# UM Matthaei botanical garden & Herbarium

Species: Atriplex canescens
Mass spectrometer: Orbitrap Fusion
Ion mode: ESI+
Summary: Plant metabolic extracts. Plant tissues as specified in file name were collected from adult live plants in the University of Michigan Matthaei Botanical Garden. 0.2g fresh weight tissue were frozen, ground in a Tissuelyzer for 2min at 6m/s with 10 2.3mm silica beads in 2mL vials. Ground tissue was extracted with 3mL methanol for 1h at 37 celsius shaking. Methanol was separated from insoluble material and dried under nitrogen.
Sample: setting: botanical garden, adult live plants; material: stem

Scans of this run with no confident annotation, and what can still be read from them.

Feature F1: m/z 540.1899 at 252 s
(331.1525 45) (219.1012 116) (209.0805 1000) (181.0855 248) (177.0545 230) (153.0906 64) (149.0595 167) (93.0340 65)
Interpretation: Fragments with one fitting formula: 93.0340 C6H5O+. Ranked ion formulas (unconfirmed): C25H34NO10S+ 0.37. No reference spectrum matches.

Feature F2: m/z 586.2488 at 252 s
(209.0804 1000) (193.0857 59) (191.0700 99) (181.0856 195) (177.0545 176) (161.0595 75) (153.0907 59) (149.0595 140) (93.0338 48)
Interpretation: [M+NH4]+ of C27H36O13; a weak lead is Citrusin B, COc1cc(C(O)C(CO)Oc2c(OC)cc(C=CCO)cc2OC)ccc1OC1OC(CO)C(O)C(O)C1O or something close to it. Confidence 0.52.
Ranked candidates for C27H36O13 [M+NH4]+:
Citrusin B, COc1cc(C(O)C(CO)Oc2c(OC)cc(C=CCO)cc2OC)ccc1OC1OC(CO)C(O)C(O)C1O (30%)
Guaiacylglycerol beta-sinapyl ether 7-O-glucoside, COc1cc(C(OC2OC(CO)C(O)C(O)C2O)C(CO)Oc2c(OC)cc(C=CCO)cc2OC)ccc1O (11%)
COc1cc(C(O)C(CO)Oc2c(OC)cc(C=CCOC3OC(CO)C(O)C(O)C3O)cc2OC)ccc1O (3%)
none of these (56%)
Peak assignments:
209.0804 = C11H13O4+
193.0857 = C11H13O3+
191.0700 = C11H11O3+
181.0856 = C10H13O3+
177.0545 = C10H9O3+
161.0595 = C10H9O2+
153.0907 = C9H13O2+
149.0595 = C9H9O2+
93.0338 = C6H5O+

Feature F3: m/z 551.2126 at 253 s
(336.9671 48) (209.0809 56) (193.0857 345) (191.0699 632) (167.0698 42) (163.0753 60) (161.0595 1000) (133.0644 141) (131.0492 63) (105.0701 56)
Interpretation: Likely formula C27H34O12 ([M+H]+, ion C27H35O12+). Confidence 0.73.
Peak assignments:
209.0809 = C11H13O4+
193.0857 = C11H13O3+
191.0699 = C11H11O3+
167.0698 = C9H11O3+
163.0753 = C10H11O2+
161.0595 = C10H9O2+
133.0644 = C9H9O+
131.0492 = C9H7O+
105.0701 = C8H9+

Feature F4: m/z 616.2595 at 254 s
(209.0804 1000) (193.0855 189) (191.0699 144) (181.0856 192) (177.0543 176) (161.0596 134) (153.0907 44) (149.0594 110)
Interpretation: [M+NH4]+ of C28H38O14; a weak lead is COc1cc(C=CCO)cc(OC)c1OC(CO)C(O)c1cc(OC)c(OC2OC(CO)C(O)C(O)C2O)c(OC)c1 or something close to it. Likely class: Lignan glycosides. Confidence 0.52.
Ranked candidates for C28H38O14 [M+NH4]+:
COc1cc(C=CCO)cc(OC)c1OC(CO)C(O)c1cc(OC)c(OC2OC(CO)C(O)C(O)C2O)c(OC)c1 (11%)
COc1cc(C(O)C(COC2OC(CO)C(O)C(O)C2O)Oc2c(OC)cc(C=CCO)cc2OC)cc(OC)c1O (9%)
COc1cc(C(O)C(CO)Oc2c(OC)cc(C=CCOC3OC(CO)C(O)C(O)C3O)cc2OC)cc(OC)c1O (4%)
COc1cc(C(O)C(COC2C(O)OC(CO)C(O)C2O)Oc2c(OC)cc(C=CCO)cc2OC)cc(OC)c1O (3%)
none of these (73%)
Peak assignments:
209.0804 = C11H13O4+
193.0855 = C11H13O3+
191.0699 = C11H11O3+
181.0856 = C10H13O3+
177.0543 = C10H9O3+
161.0596 = C10H9O2+
153.0907 = C9H13O2+
149.0594 = C9H9O2+

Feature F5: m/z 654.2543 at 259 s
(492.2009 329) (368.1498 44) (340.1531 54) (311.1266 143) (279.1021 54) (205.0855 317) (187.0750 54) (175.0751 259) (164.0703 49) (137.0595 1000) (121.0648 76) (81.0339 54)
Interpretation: Ion formula probably C34H40NO12+. Confidence 0.75.
Peak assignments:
492.2009 = C28H30NO7+ loss of C6H10O5
368.1498 = C21H22NO5+
340.1531 = C20H22NO4+
311.1266 = C19H19O4+
279.1021 = C18H15O3+
205.0855 = C12H13O3+
187.0750 = C12H11O2+
175.0751 = C11H11O2+
164.0703 = C9H10NO2+
137.0595 = C8H9O2+
121.0648 = C8H9O+
81.0339 = C5H5O+

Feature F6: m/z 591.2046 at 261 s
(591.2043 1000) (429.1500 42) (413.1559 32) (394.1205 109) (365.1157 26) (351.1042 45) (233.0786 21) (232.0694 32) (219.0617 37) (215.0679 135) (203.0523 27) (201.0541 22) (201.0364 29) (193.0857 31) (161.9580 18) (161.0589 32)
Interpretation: [M+Na]+ of C27H36O13; a weak lead is COc1cc(C(O)C(CO)Oc2c(OC)cc(C=CCOC3OC(CO)C(O)C(O)C3O)cc2OC)ccc1O or something close to it. Confidence 0.52.
Ranked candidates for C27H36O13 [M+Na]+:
COc1cc(C(O)C(CO)Oc2c(OC)cc(C=CCOC3OC(CO)C(O)C(O)C3O)cc2OC)ccc1O (32%)
none of these (68%)
Peak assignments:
591.2043 = precursor
413.1559 = C21H26NaO7+ loss of C6H10O6
351.1042 = C15H20NaO8+
233.0786 = C11H14NaO4+
219.0617 = C10H12NaO4+
215.0679 = C11H12NaO3+
203.0523 = C6H12NaO6+
201.0541 = C12H9O3+
201.0364 = C6H10NaO6+
193.0857 = C11H13O3+
161.0589 = C10H9O2+

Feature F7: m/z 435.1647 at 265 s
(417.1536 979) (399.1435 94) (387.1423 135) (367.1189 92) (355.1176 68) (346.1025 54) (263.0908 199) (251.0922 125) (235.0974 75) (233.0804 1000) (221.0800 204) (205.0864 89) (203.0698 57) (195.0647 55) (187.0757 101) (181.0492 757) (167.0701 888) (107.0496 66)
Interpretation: [M+H]+ of C22H26O9; a weak lead is Ciwujiatone, COc1cc(C(=O)C2COC(c3cc(OC)c(O)c(OC)c3)C2CO)cc(OC)c1O or something close to it. Likely class: Furanoid lignans. Confidence 0.52.
Ranked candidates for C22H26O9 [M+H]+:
Ciwujiatone, COc1cc(C(=O)C2COC(c3cc(OC)c(O)c(OC)c3)C2CO)cc(OC)c1O (44%)
COc1cc(C2OCC3C2COC3(O)c2cc(OC)c(O)c(OC)c2)cc(OC)c1O (in silico) (3%)
none of these (53%)
Peak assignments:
417.1536 = C22H25O8+ loss of H2O
399.1435 = C22H23O7+ loss of 2 H2O
387.1423 = C21H23O7+ loss of CH4O2
355.1176 = C20H19O6+ loss of C2H8O3
263.0908 = C14H15O5+ loss of C8H12O4
233.0804 = C13H13O4+
221.0800 = C12H13O4+
205.0864 = C12H13O3+
203.0698 = C12H11O3+
195.0647 = C10H11O4+
187.0757 = C12H11O2+
181.0492 = C9H9O4+
167.0701 = C9H11O3+
107.0496 = C7H7O+

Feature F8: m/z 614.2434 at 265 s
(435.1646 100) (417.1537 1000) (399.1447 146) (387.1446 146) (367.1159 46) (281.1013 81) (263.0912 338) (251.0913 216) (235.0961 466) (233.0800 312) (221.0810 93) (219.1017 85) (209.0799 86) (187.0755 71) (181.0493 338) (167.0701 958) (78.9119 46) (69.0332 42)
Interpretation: [M+NH4]+ of C28H36O14; a weak lead is COc1cc(C(=O)C2COC(c3cc(OC)c(OC4OC(CO)C(O)C(O)C4O)c(OC)c3)C2CO)cc(OC)c1O or something close to it. Likely class: Lignan glycosides. Confidence 0.51.
Peak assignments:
435.1646 = C22H27O9+ loss of C6H13NO5
417.1537 = C22H25O8+ loss of C6H15NO6
387.1446 = C21H23O7+
281.1013 = C14H17O6+
263.0912 = C14H15O5+
251.0913 = C13H15O5+
235.0961 = C13H15O4+
233.0800 = C13H13O4+
221.0810 = C12H13O4+
219.1017 = C13H15O3+
209.0799 = C11H13O4+
187.0755 = C12H11O2+
181.0493 = C9H9O4+
167.0701 = C9H11O3+
69.0332 = C4H5O+

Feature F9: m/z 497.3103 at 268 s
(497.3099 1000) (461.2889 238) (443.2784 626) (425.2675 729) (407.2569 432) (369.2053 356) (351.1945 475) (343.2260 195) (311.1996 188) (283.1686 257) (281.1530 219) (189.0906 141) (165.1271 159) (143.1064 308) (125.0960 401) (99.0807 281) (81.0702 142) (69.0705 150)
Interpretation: Likely formula C27H44O8 ([M+H]+, ion C27H45O8+). Likely class: Steroids and steroid derivatives. Confidence 0.88.
Ranked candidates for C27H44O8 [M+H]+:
Turkesterone, CC(C)(O)CCC(O)C(C)(O)C1CCC2(O)C3=CC(=O)C4CC(O)C(O)CC4(C)C3C(O)CC12C (10%)
CC(C)(O)CCC(O)C(C)(O)C1CCC2(O)C3=CC(=O)C4(O)CC(O)C(O)CC4(C)C3CCC12C (6%)
none of these (84%)
Peak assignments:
497.3099 = precursor
461.2889 = C27H41O6+ loss of 2 H2O
443.2784 = C27H39O5+ loss of 3 H2O
425.2675 = C27H37O4+ loss of H8O4
407.2569 = C27H35O3+ loss of H10O5
189.0906 = C12H13O2+
165.1271 = C11H17O+
143.1064 = C8H15O2+
125.0960 = C8H13O+
99.0807 = C6H11O+
81.0702 = C6H9+
69.0705 = C5H9+

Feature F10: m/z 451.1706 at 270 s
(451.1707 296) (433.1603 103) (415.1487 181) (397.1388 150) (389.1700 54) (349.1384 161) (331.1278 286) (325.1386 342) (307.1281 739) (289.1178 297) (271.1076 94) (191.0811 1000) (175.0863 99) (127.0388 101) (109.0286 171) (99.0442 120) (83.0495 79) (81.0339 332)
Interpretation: Ion formula probably C21H27N2O9+. Another ion of the same compound would help confirm this. Confidence 0.83.
Peak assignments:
451.1707 = precursor
433.1603 = C21H25N2O8+ loss of H2O
415.1487 = C21H23N2O7+ loss of 2 H2O
397.1388 = C21H21N2O6+ loss of 3 H2O
389.1700 = C20H25N2O6+ loss of CH2O3
349.1384 = C17H21N2O6+ loss of C4H6O3
331.1278 = C17H19N2O5+ loss of C4H8O4
325.1386 = C15H21N2O6+ loss of C6H6O3
307.1281 = C15H19N2O5+ loss of C6H8O4
289.1178 = C15H17N2O4+ loss of C6H10O5
271.1076 = C15H15N2O3+ loss of C6H12O6
191.0811 = C10H11N2O2+
175.0863 = C10H11N2O+
127.0388 = C6H7O3+
109.0286 = C6H5O2+
99.0442 = C5H7O2+
83.0495 = C5H7O+
81.0339 = C5H5O+

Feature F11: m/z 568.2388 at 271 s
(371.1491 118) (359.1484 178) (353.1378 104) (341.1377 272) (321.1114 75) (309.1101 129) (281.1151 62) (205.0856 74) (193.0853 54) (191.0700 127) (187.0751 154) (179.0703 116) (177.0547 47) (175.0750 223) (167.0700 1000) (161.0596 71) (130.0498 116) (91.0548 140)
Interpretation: [M+NH4]+ of C27H34O12; a weak lead is Scorzonoside, COc1cc(C2Oc3c(OC)cc(C=CCO)cc3C2CO)cc(OC)c1OC1OC(CO)C(O)C(O)C1O or something close to it. Likely class: 2-arylbenzofuran flavonoids. Confidence 0.52.
Ranked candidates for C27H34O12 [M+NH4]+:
Scorzonoside, COc1cc(C2Oc3c(OC)cc(C=CCO)cc3C2CO)cc(OC)c1OC1OC(CO)C(O)C(O)C1O (13%)
COc1cc(C2Oc3c(OC)cc(C=CCO)cc3C2COC2OC(CO)C(O)C(O)C2O)cc(OC)c1O (4%)
none of these (83%)
Peak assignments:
371.1491 = C21H23O6+ loss of C6H15NO6
359.1484 = C20H23O6+
341.1377 = C20H21O5+
205.0856 = C12H13O3+
193.0853 = C11H13O3+
191.0700 = C11H11O3+
187.0751 = C12H11O2+
179.0703 = C10H11O3+
177.0547 = C10H9O3+
175.0750 = C11H11O2+
167.0700 = C9H11O3+
161.0596 = C10H9O2+
91.0548 = C7H7+

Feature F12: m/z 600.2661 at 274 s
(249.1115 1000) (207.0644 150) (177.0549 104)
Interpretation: [M+NH4]+ of C28H38O13; a weak lead is Lyoniresinol 9'-glucoside, COc1cc(C2c3c(cc(OC)c(O)c3OC)CC(CO)C2COC2OC(CO)C(O)C(O)C2O)cc(OC)c1O or something close to it. Likely class: Lignan glycosides. Confidence 0.66.
Ranked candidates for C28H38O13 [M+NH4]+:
Lyoniresinol 9'-glucoside, COc1cc(C2c3c(cc(OC)c(O)c3OC)CC(CO)C2COC2OC(CO)C(O)C(O)C2O)cc(OC)c1O (66%)
Lyoniresinol 9-glucoside, COc1cc(C2c3c(cc(OC)c(O)c3OC)CC(COC3OC(CO)C(O)C(O)C3O)C2CO)cc(OC)c1O (5%)
none of these (29%)
Peak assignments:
249.1115 = C14H17O4+
207.0644 = C11H11O4+
177.0549 = C10H9O3+

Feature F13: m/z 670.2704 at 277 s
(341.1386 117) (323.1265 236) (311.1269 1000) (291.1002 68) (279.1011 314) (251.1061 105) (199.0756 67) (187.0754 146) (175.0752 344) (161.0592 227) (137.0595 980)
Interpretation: [M+NH4]+ of C31H40O15; a weak lead is COc1cc(C2Oc3c(OC)cc(C=CCOC4OC(CO)C(O)C(O)C4OC4OCC(O)(CO)C4O)cc3C2CO)ccc1O or something close to it. Likely class: 2-arylbenzofuran flavonoids. Confidence 0.52.
Ranked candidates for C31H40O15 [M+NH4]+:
COc1cc(C2Oc3c(OC)cc(C=CCO)cc3C2CO)ccc1OC1OC(CO)C(O)C(O)C1OC1OCC(O)(CO)C1O (30%)
COc1cc(C2Oc3c(OC)cc(C=CCOC4OC(CO)C(O)C(O)C4OC4OCC(O)(CO)C4O)cc3C2CO)ccc1O (9%)
COc1cc(C2Oc3c(OC)cc(C=CCOC4OC(COC5OCC(O)(CO)C5O)C(O)C(O)C4O)cc3C2CO)ccc1O (5%)
none of these (56%)
Peak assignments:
341.1386 = C20H21O5+
323.1265 = C20H19O4+
311.1269 = C19H19O4+
279.1011 = C18H15O3+
251.1061 = C17H15O2+
199.0756 = C13H11O2+
187.0754 = C12H11O2+
175.0752 = C11H11O2+
161.0592 = C10H9O2+
137.0595 = C8H9O2+

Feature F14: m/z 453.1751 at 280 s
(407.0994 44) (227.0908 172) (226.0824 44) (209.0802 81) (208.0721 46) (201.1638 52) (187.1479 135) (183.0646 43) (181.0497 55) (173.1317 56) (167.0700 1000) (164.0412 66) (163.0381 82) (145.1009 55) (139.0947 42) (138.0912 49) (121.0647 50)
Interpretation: Likely formula C22H28O10 ([M+H]+, ion C22H29O10+). Confidence 0.78.
Ranked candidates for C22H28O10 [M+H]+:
COC1=CC2(C=C(OC)C1=O)C(CO)C(c1cc(OC)c(O)c(OC)c1)OC2C(O)CO (21%)
none of these (79%)
Peak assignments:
227.0908 = C11H15O5+
209.0802 = C11H13O4+
201.1638 = C15H21+
187.1479 = C14H19+
183.0646 = C9H11O4+
181.0497 = C9H9O4+
173.1317 = C13H17+
167.0700 = C9H11O3+
163.0381 = C9H7O3+
145.1009 = C11H13+
121.0647 = C8H9O+

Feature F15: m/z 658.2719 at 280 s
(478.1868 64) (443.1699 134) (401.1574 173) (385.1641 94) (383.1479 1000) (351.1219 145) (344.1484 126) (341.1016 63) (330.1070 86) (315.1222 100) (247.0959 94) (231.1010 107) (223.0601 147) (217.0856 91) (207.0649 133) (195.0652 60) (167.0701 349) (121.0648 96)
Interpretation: Likely formula C30H40O15 ([M+NH4]+, ion C30H44NO15+).

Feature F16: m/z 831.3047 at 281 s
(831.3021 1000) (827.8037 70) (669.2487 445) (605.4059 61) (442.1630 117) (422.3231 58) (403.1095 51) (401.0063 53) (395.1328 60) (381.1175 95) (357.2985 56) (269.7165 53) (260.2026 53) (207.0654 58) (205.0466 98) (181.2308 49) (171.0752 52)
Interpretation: Likely formula C39H52O18 ([M+Na]+, ion C39H52NaO18+). This scan alone may not settle the call. Confidence 0.86.
Peak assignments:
831.3021 = precursor
669.2487 = C33H42NaO13+ loss of C6H10O5
442.1630 = C24H26O8+•
395.1328 = C19H23O9+
381.1175 = C18H21O9+
357.2985 = C21H41O4+
207.0654 = C11H11O4+
205.0466 = C9H10NaO4+

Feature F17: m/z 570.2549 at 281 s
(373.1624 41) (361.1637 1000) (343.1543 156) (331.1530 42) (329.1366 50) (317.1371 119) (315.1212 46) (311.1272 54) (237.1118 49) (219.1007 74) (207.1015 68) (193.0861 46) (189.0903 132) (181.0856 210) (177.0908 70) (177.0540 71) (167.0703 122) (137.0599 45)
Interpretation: [M+NH4]+ of C27H36O12; a weak lead is COc1cc(C2Oc3c(OC)cc(CCCO)cc3C2COC2OC(CO)C(O)C(O)C2O)cc(OC)c1O or something close to it. Likely class: 2-arylbenzofuran flavonoids. Confidence 0.52.
Peak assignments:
361.1637 = C20H25O6+
343.1543 = C20H23O5+
331.1530 = C19H23O5+
317.1371 = C18H21O5+
311.1272 = C19H19O4+
237.1118 = C13H17O4+
219.1007 = C13H15O3+
207.1015 = C12H15O3+
193.0861 = C11H13O3+
189.0903 = C12H13O2+
181.0856 = C10H13O3+
177.0908 = C11H13O2+
177.0540 = C10H9O3+
167.0703 = C9H11O3+
137.0599 = C8H9O2+

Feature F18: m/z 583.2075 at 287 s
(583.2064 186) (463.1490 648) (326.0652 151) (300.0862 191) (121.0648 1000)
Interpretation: Fragments with one fitting formula: 121.0648 C8H9O+. Ranked ion formulas (unconfirmed): C33H31N2O8+ 0.37. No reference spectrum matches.

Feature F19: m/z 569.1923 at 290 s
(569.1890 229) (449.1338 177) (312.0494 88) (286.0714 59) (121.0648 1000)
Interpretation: Fragments with one fitting formula: 121.0648 C8H9O+. Ranked ion formulas (unconfirmed): C32H29N2O8+ 0.10. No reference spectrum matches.

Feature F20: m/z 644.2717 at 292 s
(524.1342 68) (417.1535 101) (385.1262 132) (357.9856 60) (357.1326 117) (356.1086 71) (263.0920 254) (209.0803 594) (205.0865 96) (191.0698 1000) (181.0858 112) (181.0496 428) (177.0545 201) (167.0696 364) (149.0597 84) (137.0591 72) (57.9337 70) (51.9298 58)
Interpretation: Likely formula C33H38O12 ([M+NH4]+, ion C33H42NO12+). Confidence 0.73.
Peak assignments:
417.1535 = C22H25O8+
357.1326 = C20H21O6+
263.0920 = C14H15O5+
209.0803 = C11H13O4+
205.0865 = C12H13O3+
191.0698 = C11H11O3+
181.0858 = C10H13O3+
181.0496 = C9H9O4+
177.0545 = C10H9O3+
167.0696 = C9H11O3+
149.0597 = C9H9O2+
137.0591 = C8H9O2+

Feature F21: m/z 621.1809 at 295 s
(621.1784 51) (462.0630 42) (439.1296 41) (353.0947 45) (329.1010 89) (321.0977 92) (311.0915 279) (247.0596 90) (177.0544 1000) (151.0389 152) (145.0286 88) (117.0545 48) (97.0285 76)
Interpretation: Ion formula probably C29H33O15+. Confidence 0.73.
Peak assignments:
621.1784 = precursor
329.1010 = C18H17O6+
321.0977 = C16H17O7+
311.0915 = C18H15O5+
247.0596 = C13H11O5+
177.0544 = C10H9O3+
151.0389 = C8H7O3+
145.0286 = C9H5O2+
117.0545 = C5H9O3+
97.0285 = C5H5O2+

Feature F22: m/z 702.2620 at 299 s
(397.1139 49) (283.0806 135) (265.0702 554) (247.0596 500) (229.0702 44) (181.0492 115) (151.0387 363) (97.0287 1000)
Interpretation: Fragments with one fitting formula: 97.0287 C5H5O2+. Ranked ion formulas (unconfirmed): C31H44NO17+ 0.43. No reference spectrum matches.

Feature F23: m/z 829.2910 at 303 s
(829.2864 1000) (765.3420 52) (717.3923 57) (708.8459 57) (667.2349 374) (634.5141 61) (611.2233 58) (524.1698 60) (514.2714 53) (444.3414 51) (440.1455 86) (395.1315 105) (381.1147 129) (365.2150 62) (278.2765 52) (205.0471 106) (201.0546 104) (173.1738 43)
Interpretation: Likely formula C39H50O18 ([M+Na]+, ion C39H50NaO18+). Likely class: Lignan glycosides. This scan alone may not settle the call. Confidence 0.82.
Ranked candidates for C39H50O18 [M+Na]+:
COc1cc(C(OC2OC(CO)C(O)C(O)C2O)C(CO)Oc2c(OC)cc(C3OCC4C(c5cc(OC)c(O)c(OC)c5)OCC34)cc2OC)cc(OC)c1O (in silico) (10%)
none of these (90%)
Peak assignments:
829.2864 = precursor
667.2349 = C33H40NaO13+ loss of C6H10O5
514.2714 = C33H38O5+•
440.1455 = C24H24O8+•
395.1315 = C17H24NaO9+
381.1147 = C16H22NaO9+
205.0471 = C9H10NaO4+
201.0546 = C12H9O3+

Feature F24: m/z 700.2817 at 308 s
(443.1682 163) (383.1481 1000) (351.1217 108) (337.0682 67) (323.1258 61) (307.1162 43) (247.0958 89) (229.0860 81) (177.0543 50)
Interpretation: Ranked ion formulas (unconfirmed): C36H41F3N3O8+ 0.84. If right, neutral C36H40F3N3O8, [M+H]+. Assuming C36H41F3N3O8+: assigned ions: 383.1481 C22H23O6+, 351.1217 C21H19O5+, 337.0682 C17H12F3O4+, 247.0958 C14H15O4+, 177.0543 C10H9O3+. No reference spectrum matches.

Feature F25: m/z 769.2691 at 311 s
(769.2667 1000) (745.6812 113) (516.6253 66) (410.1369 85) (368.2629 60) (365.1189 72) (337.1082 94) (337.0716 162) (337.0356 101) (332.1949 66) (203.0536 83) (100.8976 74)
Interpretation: Ion formula probably C37H46NaO16+. This scan alone may not settle the call.
